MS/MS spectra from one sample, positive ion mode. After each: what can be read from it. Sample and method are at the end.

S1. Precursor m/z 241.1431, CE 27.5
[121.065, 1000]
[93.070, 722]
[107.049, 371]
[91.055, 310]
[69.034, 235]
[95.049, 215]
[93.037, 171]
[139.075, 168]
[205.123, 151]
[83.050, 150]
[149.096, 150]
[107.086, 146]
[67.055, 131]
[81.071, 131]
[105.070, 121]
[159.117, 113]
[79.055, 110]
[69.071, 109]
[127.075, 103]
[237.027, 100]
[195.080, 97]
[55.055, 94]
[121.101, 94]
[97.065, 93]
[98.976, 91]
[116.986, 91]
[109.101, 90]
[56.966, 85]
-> C13H21O4+; most likely C13H20O4 as [M+H]+. No structure assigned. Confidence 0.77.
Annotated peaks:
  55.055 C4H7+
  67.055 C5H7+
  69.034 C4H5O+
  69.071 C5H9+
  79.055 C6H7+
  81.071 C6H9+
  83.050 C5H7O+
  91.055 C7H7+
  93.070 C7H9+
  95.049 C6H7O+
  97.065 C6H9O+
  105.070 C8H9+
  107.049 C7H7O+
  107.086 C8H11+
  109.101 C8H13+
  121.065 C8H9O+
  121.101 C9H13+
  127.075 C7H11O2+
  139.075 C8H11O2+
  149.096 C10H13O+
  159.117 C12H15+
  205.123 C13H17O2+

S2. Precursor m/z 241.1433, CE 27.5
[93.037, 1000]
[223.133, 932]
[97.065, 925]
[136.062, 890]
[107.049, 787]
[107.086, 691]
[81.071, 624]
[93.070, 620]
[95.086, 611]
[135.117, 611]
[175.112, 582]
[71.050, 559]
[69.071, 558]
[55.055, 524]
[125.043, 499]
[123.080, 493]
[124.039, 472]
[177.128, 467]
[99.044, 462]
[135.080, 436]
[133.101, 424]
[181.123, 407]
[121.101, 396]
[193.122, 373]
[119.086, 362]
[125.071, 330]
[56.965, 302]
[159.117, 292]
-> Neutral losses: H2O to 223.133, C2H4O2 to 181.123, CH2O2 + H2O to 177.128, C6H10O4 to 95.086. Fragments with one fitting formula: 135.117 C10H15+, 133.101 C10H13+, 123.080 C8H11O+, 121.101 C9H13+, 119.086 C9H11+, 107.086 C8H11+, 107.049 C7H7O+, 99.044 C5H7O2+, 97.065 C6H9O+, 95.086 C7H11+, 93.070 C7H9+, 81.071 C6H9+.

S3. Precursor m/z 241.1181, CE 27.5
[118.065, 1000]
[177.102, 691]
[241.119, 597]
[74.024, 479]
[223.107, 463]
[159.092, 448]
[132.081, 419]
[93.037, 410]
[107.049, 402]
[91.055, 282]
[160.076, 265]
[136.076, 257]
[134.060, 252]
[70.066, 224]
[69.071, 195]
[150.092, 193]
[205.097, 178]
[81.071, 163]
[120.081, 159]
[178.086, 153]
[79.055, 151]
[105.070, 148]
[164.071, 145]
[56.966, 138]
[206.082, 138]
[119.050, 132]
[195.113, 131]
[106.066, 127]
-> C11H17N2O4+; most likely C11H16N2O4 as [M+H]+. No structure assigned. Confidence 0.81.
Annotated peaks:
  69.071 C5H9+
  70.066 C4H8N+
  74.024 C2H4NO2+
  79.055 C6H7+
  81.071 C6H9+
  91.055 C7H7+
  105.070 C8H9+
  106.066 C7H8N+
  107.049 C7H7O+
  118.065 C8H8N+
  119.050 C8H7O+
  120.081 C8H10N+
  132.081 C9H10N+
  134.060 C8H8NO+
  136.076 C8H10NO+
  150.092 C9H12NO+
  159.092 C10H11N2+
  160.076 C10H10NO+
  164.071 C9H10NO2+
  177.102 C10H13N2O+
  178.086 C10H12NO2+
  195.113 C10H15N2O2+
  205.097 C11H13N2O2+
  206.082 C11H12NO3+
  241.119 C11H17N2O4+ precursor

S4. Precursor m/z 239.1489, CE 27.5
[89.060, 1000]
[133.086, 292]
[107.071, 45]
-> Likely pentaethylene glycol, OCCOCCOCCOCCOCCO (C10H22O6, [M+H]+). Confidence 0.90.
Structure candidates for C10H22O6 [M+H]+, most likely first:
  pentaethylene glycol, OCCOCCOCCOCCOCCO 0.90
  none of these 0.10
Annotated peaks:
  89.060 C4H9O2+ (piece *CCOCCO)
  107.071 C4H11O3+ (piece *OCCOCCO)
  133.086 C6H13O3+ (piece *CCOCCOCCO)

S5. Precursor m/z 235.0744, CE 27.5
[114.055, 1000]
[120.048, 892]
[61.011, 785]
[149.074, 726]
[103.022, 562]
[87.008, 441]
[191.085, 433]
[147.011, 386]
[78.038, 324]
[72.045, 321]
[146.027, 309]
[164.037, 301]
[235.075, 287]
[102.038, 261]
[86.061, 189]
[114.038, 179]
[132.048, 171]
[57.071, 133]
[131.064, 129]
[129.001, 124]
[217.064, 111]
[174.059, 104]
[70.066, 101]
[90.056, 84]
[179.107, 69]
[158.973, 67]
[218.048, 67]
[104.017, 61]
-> C8H15N2O4S+; most likely C8H14N2O4S as [M+H]+. No structure assigned. Class: Carboxylic acids and derivatives. Confidence 0.89.
Structure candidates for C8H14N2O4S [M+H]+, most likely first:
  NCCC(=O)NCCSC(=O)CC(=O)O (in silico) 0.13
  none of these 0.87
Annotated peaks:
  57.071 C4H9+
  61.011 C2H5S+
  70.066 C4H8N+
  72.045 C3H6NO+
  78.038 C2H8NS+
  86.061 C4H8NO+
  87.008 C3H3O3+
  90.056 C3H8NO2+
  102.038 C4H8NS+
  103.022 C4H7OS+
  104.017 C3H6NOS+
  114.038 C5H8NS+
  114.055 C5H8NO2+
  120.048 C4H10NOS+
  129.001 C5H5O2S+
  131.064 C5H11N2S+
  132.048 C5H10NOS+
  146.027 C5H8NO2S+
  147.011 C5H7O3S+
  149.074 C5H13N2OS+
  164.037 C5H10NO3S+
  174.059 C7H12NO2S+
  191.085 C7H15N2O2S+
  217.064 C8H13N2O3S+
  218.048 C8H12NO4S+
  235.075 C8H15N2O4S+ precursor

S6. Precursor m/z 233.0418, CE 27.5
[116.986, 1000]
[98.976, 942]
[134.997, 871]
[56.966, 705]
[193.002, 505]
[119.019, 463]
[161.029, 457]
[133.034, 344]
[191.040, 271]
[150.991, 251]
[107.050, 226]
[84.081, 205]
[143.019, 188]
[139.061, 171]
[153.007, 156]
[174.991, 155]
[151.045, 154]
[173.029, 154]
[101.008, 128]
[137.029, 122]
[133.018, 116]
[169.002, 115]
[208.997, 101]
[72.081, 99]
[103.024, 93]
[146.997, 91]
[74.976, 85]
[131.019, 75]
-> Likely calcium adduct ion: CaC4H14N2O5Na+. Confidence 0.61.

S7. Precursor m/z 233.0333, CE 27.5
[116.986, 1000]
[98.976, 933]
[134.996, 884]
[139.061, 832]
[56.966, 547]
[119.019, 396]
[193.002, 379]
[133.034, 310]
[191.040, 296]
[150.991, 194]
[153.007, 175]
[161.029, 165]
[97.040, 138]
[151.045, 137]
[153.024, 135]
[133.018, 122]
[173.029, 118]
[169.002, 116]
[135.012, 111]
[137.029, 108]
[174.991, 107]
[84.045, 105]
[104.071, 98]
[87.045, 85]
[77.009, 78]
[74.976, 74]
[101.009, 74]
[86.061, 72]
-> Fragments with one fitting formula: 139.061 C5H7N4O+, 97.040 C4H5N2O+, 87.045 C4H7O2+, 86.061 C4H8NO+, 84.045 C4H6NO+.

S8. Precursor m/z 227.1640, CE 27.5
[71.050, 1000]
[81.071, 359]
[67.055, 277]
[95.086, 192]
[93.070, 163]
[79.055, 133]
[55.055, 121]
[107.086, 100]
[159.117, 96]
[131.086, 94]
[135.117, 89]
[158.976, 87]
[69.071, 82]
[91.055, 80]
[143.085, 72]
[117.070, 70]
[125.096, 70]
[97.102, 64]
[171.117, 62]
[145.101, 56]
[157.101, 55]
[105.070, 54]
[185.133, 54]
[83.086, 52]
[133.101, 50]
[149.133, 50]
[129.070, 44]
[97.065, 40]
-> Tentatively the lipid FA 12:2;O methyl ester (C13H22O3, [M+H]+). Confidence 0.58.
Annotated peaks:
  55.055 C4H7+
  67.055 C5H7+
  69.071 C5H9+
  71.050 C4H7O+
  79.055 C6H7+
  81.071 C6H9+
  83.086 C6H11+
  91.055 C7H7+
  93.070 C7H9+
  95.086 C7H11+
  97.065 C6H9O+
  97.102 C7H13+
  105.070 C8H9+
  107.086 C8H11+
  117.070 C9H9+
  125.096 C8H13O+
  129.070 C10H9+
  131.086 C10H11+
  133.101 C10H13+
  135.117 C10H15+
  143.085 C11H11+
  145.101 C11H13+
  149.133 C11H17+
  157.101 C12H13+
  159.117 C12H15+

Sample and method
Species named by the depositors: Cucurbita moschata
Instrument: Q Exactive
Project: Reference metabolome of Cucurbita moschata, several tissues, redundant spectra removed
